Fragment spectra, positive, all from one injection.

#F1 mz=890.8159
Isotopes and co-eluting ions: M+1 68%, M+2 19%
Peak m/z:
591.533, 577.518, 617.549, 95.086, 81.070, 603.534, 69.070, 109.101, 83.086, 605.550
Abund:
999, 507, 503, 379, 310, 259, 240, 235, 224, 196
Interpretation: The ion is C56H108NO6+. Eluted at 17.0 min. Energy setting: 30.

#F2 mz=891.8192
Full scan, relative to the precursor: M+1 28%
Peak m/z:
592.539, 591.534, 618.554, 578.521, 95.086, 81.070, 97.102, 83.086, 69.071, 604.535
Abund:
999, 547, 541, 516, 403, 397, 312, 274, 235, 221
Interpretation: The ion is C56H108NO6+. The selected precursor is its M+1 isotope peak. Eluted at 17.0 min. Energy setting: 30.

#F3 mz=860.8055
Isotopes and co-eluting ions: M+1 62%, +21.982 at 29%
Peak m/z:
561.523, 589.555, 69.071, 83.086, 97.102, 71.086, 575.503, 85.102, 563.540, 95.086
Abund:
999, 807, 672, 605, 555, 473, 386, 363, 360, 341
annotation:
-, -, C5H9+, C6H11+, C7H13+, C5H11+, -, C6H13+, C37H71O3+, C7H11+
Interpretation: The ion is C55H106NO5+. Likely class: Glycerolipids. Eluted at 17.1 min. Energy setting: 30.

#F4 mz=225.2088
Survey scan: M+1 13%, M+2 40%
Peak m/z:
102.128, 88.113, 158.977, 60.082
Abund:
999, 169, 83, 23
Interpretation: Fragments with one fitting formula: 102.128 C6H16N+, 88.113 C5H14N+. Eluted at 17.1 min. Energy setting: 30.

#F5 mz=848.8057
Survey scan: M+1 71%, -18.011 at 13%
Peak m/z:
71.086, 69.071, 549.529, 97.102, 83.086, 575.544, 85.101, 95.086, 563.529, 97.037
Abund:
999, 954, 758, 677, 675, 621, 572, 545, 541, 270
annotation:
C5H11+, C5H9+, -, C7H13+, C6H11+, -, C6H13+, C7H11+, -, -
Interpretation: Tentative composition C54H106NO5+. Eluted at 17.2 min. Energy setting: 30.

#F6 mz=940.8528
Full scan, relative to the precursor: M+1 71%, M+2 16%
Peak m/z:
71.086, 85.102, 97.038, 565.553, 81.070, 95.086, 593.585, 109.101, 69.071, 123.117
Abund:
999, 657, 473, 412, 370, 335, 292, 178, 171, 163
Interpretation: Fragments with one fitting formula: 123.117 C9H15+, 109.101 C8H13+, 95.086 C7H11+, 85.102 C6H13+, 81.070 C6H9+. Eluted at 17.3 min. Energy setting: 30.

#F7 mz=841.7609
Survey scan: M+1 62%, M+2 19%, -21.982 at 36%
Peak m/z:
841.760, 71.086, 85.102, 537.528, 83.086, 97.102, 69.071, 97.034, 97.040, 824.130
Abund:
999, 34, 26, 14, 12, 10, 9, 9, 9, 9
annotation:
C53H102NaO5+ precursor, C5H11+, C6H13+, -, C6H11+, C7H13+, C5H9+, -, -, -
Interpretation: Ion C53H102NaO5+, likely [M+Na]+ of C53H102O5; structure open. Likely class: Glycerolipids. Eluted at 17.3 min. Energy setting: 30.

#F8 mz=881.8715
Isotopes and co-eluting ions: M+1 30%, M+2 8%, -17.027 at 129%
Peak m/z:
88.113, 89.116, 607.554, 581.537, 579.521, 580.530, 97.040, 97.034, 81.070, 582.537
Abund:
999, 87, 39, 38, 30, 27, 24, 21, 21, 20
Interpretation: The ion is C56H114NO5+. Likely class: Glycerolipids. The selected precursor is its M+1 isotope peak. Eluted at 17.3 min. Energy setting: 30.

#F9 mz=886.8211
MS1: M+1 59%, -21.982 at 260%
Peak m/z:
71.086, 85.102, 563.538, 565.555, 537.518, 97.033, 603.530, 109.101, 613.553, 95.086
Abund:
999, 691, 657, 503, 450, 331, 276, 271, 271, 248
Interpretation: Tentative composition C57H108NO5+. Eluted at 17.4 min. Energy setting: 30.

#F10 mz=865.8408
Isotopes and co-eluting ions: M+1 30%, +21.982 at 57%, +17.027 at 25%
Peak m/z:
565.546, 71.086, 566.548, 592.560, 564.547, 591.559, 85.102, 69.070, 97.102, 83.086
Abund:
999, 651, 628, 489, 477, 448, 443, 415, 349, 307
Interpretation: Fragments with one fitting formula: 97.102 C7H13+, 85.102 C6H13+, 83.086 C6H11+, 71.086 C5H11+, 69.070 C5H9+. Eluted at 17.4 min. Energy setting: 30.

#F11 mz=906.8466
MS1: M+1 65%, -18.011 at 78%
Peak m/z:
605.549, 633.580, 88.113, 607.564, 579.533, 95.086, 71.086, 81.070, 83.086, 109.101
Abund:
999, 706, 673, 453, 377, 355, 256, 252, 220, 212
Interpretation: The ion is C57H112NO6+. Eluted at 17.5 min. Energy setting: 30.

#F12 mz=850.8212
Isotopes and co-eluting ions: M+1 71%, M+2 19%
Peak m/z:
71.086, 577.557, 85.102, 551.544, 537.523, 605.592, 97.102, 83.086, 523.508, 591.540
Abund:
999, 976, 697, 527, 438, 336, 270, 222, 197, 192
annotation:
C5H11+, C38H73O3+, C6H13+, -, -, -, C7H13+, C6H11+, -, -
Interpretation: Tentative composition C54H108NO5+. Eluted at 17.5 min. Energy setting: 30.

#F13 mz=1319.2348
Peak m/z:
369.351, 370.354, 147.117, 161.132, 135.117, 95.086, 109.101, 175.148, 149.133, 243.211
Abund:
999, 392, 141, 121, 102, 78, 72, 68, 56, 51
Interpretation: Tentative composition C90H160NO4+. Another ion of the same compound would help confirm this. Eluted at 17.6 min. Energy setting: 30.

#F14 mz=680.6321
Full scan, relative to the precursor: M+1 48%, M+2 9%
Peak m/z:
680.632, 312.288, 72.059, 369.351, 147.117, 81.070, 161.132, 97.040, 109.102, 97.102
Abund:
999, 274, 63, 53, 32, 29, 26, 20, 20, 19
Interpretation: Fragments with one fitting formula: 109.102 C8H13+, 97.102 C7H13+, 97.040 C4H5N2O+, 81.070 C6H9+. Eluted at 17.6 min. Energy setting: 30.

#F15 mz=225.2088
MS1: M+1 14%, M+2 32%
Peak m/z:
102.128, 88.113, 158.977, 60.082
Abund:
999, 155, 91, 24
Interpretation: Fragments with one fitting formula: 102.128 C6H16N+, 88.113 C5H14N+. Eluted at 17.7 min. Energy setting: 30.

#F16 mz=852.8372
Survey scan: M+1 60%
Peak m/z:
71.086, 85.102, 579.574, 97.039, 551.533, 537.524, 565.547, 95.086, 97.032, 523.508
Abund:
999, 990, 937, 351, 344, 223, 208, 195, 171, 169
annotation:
C5H11+, C6H13+, C38H75O3+, -, -, -, -, C7H11+, -, -
Interpretation: Tentative composition C54H110NO5+. Eluted at 18.0 min. Energy setting: 30.

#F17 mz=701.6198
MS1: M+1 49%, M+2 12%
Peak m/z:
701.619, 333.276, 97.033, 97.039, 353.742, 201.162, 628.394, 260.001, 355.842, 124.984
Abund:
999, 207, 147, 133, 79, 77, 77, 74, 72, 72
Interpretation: The ion is C47H82NaO2+. Another ion of the same compound would help confirm this. Eluted at 18.1 min. Energy setting: 30.

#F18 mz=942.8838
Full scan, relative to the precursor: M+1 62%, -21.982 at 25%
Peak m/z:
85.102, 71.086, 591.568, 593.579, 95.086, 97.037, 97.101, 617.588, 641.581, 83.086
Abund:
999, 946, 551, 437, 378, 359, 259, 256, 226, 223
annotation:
C6H13+, C5H11+, -, -, C7H11+, -, C7H13+, C41H77O3+, -, C6H11+
Interpretation: Tentative composition C61H116NO5+. Another ion of the same compound would help confirm this. Eluted at 18.2 min. Energy setting: 30.

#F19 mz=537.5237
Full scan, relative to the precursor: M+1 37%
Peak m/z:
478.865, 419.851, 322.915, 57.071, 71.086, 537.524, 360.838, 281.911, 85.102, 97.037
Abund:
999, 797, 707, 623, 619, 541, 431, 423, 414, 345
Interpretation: Fragments with one fitting formula: 85.102 C6H13+, 71.086 C5H11+. Eluted at 18.3 min. Energy setting: 30.

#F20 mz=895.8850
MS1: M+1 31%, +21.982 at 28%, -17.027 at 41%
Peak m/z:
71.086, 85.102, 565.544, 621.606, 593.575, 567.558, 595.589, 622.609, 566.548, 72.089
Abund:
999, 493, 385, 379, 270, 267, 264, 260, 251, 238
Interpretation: Fragments with one fitting formula: 85.102 C6H13+, 71.086 C5H11+. Eluted at 18.3 min. Energy setting: 30.

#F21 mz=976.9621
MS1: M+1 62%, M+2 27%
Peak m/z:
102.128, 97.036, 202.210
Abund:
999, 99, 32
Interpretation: Tentative composition C63H126NO5+. Eluted at 18.3 min. Energy setting: 30.

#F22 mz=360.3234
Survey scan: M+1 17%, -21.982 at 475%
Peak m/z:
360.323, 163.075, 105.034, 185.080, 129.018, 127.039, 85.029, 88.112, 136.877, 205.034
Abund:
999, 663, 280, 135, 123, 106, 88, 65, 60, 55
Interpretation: The ion is C22H43NNaO+. Another ion of the same compound would help confirm this. Eluted at 18.7 min. Energy setting: 30.

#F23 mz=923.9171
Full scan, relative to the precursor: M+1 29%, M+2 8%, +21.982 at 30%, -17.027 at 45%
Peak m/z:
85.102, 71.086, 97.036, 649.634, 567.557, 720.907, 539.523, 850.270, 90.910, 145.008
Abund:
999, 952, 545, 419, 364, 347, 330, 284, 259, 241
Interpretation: Fragments with one fitting formula: 85.102 C6H13+, 71.086 C5H11+. Eluted at 18.8 min. Energy setting: 30.

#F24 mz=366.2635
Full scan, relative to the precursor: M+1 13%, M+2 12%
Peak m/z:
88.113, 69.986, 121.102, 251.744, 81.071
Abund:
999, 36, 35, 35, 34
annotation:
C5H14N+, -, -, -, -
Interpretation: Tentative composition C21H36NO4+. Eluted at 19.0 min. Energy setting: 30.

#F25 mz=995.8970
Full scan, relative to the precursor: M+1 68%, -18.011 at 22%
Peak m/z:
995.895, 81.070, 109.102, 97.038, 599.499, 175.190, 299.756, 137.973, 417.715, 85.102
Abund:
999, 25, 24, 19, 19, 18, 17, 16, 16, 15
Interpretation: The ion is C63H120NaO6+. Another ion of the same compound would help confirm this. Eluted at 19.1 min. Energy setting: 30.

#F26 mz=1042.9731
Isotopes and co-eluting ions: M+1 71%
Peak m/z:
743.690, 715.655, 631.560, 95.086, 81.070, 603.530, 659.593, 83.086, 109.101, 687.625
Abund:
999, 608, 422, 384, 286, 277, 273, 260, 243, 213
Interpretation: The ion is C67H128NO6+. Eluted at 19.2 min. Energy setting: 30.

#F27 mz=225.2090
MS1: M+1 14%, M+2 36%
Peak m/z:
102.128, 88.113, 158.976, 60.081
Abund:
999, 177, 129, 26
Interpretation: Fragments with one fitting formula: 102.128 C6H16N+, 88.113 C5H14N+. Eluted at 19.3 min. Energy setting: 30.

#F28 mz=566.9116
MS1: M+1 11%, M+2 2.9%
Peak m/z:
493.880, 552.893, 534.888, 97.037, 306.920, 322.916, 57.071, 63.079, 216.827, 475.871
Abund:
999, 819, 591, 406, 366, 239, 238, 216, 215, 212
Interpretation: Likely inorganic or metal-containing ion. Eluted at 19.4 min. Energy setting: 30.

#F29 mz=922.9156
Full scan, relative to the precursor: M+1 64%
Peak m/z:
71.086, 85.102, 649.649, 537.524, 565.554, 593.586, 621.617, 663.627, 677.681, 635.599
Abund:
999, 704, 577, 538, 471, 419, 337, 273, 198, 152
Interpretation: Fragments with one fitting formula: 85.102 C6H13+, 71.086 C5H11+. Eluted at 19.5 min. Energy setting: 30.

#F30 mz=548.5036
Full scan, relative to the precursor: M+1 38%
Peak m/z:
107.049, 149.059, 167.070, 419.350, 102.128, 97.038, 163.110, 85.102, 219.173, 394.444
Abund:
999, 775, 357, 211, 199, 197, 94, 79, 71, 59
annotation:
C7H7O+, C9H9O2+, C9H11O3+, -, -, -, -, C6H13+, -, -
Interpretation: [M+NH4]+ of C35H62O3; a weak lead is Irganox 1076, CCCCCCCCCCCCCCCCCCOC(=O)CCc1cc(C(C)(C)C)c(O)c(C(C)(C)C)c1 or something close to it. Likely class: Fatty Acyls. Eluted at 19.8 min. Energy setting: 30.
Structure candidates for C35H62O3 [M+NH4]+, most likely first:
Irganox 1076, CCCCCCCCCCCCCCCCCCOC(=O)CCc1cc(C(C)(C)C)c(O)c(C(C)(C)C)c1 65%
something else 35%

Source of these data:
Source: Mus musculus
MS platform: Thermo Q Exactive Plus Orbitrap
Strain: N2A Piezo1 knockout cell line
Time: 48 hours after transfection
Material: Neuro2A cells
Method: positive ionization, reversed phase lipidomics
Run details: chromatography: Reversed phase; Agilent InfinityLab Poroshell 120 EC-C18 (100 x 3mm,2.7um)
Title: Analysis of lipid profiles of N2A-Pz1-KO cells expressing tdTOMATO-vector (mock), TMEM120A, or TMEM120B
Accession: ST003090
